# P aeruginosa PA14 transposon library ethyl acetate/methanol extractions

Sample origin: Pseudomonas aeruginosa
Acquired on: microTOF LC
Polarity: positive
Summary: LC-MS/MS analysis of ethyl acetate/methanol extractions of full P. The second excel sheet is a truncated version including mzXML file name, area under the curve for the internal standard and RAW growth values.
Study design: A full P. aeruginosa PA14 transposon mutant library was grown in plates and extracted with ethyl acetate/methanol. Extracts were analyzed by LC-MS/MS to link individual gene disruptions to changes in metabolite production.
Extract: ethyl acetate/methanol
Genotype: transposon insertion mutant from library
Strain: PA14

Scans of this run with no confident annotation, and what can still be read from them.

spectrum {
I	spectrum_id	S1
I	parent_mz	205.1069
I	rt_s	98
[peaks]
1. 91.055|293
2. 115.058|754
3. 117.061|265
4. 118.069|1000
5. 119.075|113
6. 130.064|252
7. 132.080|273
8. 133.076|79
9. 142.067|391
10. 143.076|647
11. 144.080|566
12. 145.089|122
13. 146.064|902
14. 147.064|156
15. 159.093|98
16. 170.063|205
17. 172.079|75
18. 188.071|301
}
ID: Likely calcium adduct ion: CaC6H19N3O2+.

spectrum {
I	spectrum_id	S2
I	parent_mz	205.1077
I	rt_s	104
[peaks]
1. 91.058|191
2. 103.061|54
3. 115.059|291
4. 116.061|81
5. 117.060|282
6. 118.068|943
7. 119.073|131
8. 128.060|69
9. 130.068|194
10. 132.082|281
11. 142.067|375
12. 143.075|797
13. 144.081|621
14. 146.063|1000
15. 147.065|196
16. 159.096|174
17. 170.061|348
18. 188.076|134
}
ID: Likely calcium adduct ion: CaC6H19N3O2+. A better scan would help confirm this.

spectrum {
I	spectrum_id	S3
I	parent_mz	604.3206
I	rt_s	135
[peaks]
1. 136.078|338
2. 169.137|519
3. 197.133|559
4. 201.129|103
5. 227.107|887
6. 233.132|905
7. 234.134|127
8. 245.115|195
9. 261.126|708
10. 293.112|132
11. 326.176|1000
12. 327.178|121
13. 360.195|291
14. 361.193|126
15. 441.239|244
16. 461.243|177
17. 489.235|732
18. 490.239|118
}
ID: Ion formula probably C29H43N6O8+. The selected precursor is its M+1 isotope peak.

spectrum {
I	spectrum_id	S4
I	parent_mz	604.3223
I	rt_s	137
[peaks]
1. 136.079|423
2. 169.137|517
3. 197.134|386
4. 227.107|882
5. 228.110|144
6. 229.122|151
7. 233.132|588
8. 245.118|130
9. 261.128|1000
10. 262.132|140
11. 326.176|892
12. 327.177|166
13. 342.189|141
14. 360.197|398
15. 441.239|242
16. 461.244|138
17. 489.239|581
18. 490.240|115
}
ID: [M+H]+ of C29H42N6O8; a weak lead is CC(C)C(N)C(=O)N1CCCC1C(=O)NC(Cc1ccc(O)cc1)C(=O)N1CCCC1C(=O)NC(CCC(N)=O)C(=O)O or something close to it. The selected precursor is its M+1 isotope peak.

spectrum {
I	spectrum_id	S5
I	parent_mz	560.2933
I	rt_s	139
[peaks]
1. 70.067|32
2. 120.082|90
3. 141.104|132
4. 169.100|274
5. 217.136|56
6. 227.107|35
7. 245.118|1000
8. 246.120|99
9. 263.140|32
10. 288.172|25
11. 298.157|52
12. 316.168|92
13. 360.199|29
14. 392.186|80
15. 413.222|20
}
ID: Ion formula probably C24H42N5O10+. A better scan would help confirm this.
Annotated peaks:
  120.082: C8H10N+
  169.100: C13H13+
  217.136: C13H17N2O+
  245.118: C15H17O3+
Possible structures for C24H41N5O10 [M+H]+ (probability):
  CCC(C)C(NC(=O)C(CCC(=O)O)NC(=O)C(N)C(C)O)C(=O)N1CCCC1C(=O)NC(C(=O)O)C(C)O (in silico) 6%
  CC(C)CC(NC(=O)C(CCC(=O)O)NC(=O)C(N)C(C)O)C(=O)N1CCCC1C(=O)NC(C(=O)O)C(C)O (in silico) 4%
  not listed 90%

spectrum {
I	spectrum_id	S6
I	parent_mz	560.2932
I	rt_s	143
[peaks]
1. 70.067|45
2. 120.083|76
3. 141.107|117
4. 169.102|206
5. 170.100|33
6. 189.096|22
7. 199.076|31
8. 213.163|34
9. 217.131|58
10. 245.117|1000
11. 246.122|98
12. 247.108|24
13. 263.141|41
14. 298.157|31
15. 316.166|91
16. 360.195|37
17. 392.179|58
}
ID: Likely formula C24H41N5O10 ([M+H]+, ion C24H42N5O10+). A better scan would help confirm this.
Annotated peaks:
  169.102: C13H13+
  245.117: C15H17O3+
  392.179: C14H26N5O8+
Possible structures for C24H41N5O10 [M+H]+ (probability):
  CCC(C)C(NC(=O)C(CCC(=O)O)NC(=O)C(N)C(C)O)C(=O)N1CCCC1C(=O)NC(C(=O)O)C(C)O (in silico) 10%
  CC(C)CC(NC(=O)C(CCC(=O)O)NC(=O)C(N)C(C)O)C(=O)N1CCCC1C(=O)NC(C(=O)O)C(C)O (in silico) 6%
  not listed 84%

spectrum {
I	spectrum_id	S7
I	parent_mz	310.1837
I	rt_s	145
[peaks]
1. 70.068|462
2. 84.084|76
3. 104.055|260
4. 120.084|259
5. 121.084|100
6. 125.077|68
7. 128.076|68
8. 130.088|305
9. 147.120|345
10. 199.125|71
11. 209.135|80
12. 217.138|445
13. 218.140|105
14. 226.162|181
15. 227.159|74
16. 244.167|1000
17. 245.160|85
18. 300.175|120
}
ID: Ion formula probably C12H25N5NaO3+. This spectrum alone may not be enough to confirm it.
Annotated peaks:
  130.088: C6H12NO2+
  209.135: C8H18N4NaO+
  226.162: C8H21N5NaO+ (C4H4O2 lost)
  244.167: C11H22N3O3+ (CH3N2Na lost)

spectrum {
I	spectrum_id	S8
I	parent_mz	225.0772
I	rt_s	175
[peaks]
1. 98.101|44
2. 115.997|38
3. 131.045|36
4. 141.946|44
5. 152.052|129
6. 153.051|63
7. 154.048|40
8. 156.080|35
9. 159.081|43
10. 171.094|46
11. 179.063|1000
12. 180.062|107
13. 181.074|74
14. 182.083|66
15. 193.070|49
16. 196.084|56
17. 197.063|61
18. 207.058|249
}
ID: Ion formula probably C12H9N4O+. Some main peaks are unassigned, so the spectrum may be mixed.

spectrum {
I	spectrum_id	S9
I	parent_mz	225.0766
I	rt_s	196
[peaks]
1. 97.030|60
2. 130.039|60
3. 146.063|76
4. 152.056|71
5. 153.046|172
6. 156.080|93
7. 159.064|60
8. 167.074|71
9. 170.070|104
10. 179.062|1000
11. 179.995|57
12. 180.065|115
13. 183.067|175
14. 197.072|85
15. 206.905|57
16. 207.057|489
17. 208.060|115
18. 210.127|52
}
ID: Ion formula probably C12H9N4O+. Some main peaks are unassigned, so the spectrum may be mixed.

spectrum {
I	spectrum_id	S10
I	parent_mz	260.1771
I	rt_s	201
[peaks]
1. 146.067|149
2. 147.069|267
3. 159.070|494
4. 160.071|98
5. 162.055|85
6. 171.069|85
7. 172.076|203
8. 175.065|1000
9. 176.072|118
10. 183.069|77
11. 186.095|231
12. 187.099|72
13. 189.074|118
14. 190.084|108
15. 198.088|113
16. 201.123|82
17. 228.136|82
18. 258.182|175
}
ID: Ion formula probably C15H22N3O+. This spectrum alone may not be enough to confirm it.

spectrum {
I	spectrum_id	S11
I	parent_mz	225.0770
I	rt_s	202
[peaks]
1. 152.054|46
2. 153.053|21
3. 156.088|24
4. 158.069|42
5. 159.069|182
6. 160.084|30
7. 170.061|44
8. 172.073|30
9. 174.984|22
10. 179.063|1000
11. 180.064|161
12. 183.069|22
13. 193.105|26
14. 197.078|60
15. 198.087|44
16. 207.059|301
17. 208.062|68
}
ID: Ion formula probably C12H9N4O+. Some main peaks are unassigned, so the spectrum may be mixed.

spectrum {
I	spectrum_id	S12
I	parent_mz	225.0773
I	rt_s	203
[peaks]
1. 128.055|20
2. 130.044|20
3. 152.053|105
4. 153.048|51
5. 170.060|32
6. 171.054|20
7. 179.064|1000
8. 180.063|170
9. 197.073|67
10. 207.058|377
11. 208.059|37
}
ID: Ion formula probably C12H9N4O+. Some main peaks are unassigned, so the spectrum may be mixed.

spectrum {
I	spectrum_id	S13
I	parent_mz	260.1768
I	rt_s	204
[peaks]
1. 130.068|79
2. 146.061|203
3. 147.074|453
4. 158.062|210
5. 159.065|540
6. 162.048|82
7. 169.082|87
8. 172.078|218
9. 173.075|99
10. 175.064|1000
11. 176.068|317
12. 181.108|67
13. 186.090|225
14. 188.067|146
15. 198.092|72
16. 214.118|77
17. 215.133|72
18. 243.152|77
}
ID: Ion formula probably C15H22N3O+. This spectrum alone may not be enough to confirm it.

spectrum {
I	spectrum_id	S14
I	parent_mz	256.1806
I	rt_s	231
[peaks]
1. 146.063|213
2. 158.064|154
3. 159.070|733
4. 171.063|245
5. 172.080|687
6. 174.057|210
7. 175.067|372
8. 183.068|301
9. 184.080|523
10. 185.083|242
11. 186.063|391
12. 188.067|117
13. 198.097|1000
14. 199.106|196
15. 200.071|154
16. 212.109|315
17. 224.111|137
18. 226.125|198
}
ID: Likely magnesium adduct ion: MgC13H25N2Na+.

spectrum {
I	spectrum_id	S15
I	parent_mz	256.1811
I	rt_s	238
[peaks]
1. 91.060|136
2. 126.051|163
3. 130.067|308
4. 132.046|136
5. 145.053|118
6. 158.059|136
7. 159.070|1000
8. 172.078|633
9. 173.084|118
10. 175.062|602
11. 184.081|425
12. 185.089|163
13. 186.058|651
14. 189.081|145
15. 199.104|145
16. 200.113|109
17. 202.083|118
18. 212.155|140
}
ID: Likely calcium adduct ion: CaC12H28N2O+.

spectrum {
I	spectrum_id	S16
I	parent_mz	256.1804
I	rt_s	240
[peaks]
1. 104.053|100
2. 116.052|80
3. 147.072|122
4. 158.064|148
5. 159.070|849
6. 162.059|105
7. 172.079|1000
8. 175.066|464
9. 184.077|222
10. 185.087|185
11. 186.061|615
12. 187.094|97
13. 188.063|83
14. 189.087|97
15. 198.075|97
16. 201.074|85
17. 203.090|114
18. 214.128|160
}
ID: Likely calcium adduct ion: CaC12H28N2O+. A better scan would help confirm this.

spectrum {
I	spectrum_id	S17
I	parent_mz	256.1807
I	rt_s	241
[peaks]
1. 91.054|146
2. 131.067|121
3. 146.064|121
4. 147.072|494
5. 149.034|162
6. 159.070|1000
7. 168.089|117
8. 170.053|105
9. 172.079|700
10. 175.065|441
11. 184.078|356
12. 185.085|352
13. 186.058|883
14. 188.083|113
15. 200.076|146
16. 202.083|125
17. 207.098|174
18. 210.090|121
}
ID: Likely calcium adduct ion: CaC12H28N2O+. A better scan would help confirm this.

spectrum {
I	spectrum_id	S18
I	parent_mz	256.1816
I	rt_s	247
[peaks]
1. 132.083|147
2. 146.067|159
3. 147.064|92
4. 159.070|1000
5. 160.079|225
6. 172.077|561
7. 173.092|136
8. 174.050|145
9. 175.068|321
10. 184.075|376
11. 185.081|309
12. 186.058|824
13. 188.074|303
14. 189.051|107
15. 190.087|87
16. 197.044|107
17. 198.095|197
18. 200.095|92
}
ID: Likely calcium adduct ion: CaC12H28N2O+. A better scan would help confirm this.

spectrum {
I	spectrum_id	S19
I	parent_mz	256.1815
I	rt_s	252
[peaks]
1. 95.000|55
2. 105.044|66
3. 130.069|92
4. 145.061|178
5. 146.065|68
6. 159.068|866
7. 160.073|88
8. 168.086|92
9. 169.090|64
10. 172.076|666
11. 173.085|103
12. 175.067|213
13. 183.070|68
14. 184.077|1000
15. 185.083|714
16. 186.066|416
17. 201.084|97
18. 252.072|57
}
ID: Likely calcium adduct ion: CaC12H28N2O+. A better scan would help confirm this.

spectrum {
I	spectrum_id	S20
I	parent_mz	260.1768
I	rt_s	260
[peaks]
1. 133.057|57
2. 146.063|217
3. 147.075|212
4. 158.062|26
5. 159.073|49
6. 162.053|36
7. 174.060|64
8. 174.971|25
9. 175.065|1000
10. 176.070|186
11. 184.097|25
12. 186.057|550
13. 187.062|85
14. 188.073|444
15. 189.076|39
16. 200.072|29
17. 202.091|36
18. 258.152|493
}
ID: Likely calcium adduct ion: CaC11H28N2O2+.

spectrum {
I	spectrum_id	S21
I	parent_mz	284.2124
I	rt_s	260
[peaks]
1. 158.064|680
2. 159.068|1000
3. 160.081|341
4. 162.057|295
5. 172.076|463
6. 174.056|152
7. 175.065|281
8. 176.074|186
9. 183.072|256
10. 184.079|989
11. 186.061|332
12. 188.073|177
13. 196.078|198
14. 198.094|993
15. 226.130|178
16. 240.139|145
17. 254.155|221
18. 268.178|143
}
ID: Likely calcium adduct ion: CaC14H32N2O+.

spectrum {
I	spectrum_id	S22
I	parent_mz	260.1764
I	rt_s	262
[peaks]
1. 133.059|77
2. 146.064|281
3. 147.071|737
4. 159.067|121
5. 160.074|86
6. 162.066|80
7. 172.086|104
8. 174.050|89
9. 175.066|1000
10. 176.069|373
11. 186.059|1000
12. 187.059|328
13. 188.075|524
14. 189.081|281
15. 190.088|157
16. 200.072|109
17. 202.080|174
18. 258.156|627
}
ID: Likely calcium adduct ion: CaC11H28N2O2+.

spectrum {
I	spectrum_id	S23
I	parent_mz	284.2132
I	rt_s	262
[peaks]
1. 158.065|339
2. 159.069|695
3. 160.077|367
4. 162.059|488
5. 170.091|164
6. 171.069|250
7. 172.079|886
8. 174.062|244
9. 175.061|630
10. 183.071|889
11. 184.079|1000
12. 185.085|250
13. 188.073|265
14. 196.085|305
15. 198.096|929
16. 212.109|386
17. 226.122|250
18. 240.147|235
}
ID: Likely calcium adduct ion: CaC14H32N2O+.

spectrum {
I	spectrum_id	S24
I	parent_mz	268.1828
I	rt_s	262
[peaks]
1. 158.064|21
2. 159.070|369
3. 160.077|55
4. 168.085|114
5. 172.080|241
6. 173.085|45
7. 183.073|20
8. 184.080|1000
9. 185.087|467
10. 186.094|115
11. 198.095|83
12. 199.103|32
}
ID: Likely calcium adduct ion: CaC13H28N2O+.

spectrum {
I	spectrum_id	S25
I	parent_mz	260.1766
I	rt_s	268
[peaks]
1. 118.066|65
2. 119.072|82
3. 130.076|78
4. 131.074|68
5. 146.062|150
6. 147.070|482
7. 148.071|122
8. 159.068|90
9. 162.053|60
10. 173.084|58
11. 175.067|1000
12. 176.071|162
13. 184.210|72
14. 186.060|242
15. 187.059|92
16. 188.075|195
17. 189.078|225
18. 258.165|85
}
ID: Likely calcium adduct ion: CaC11H28N2O2+.
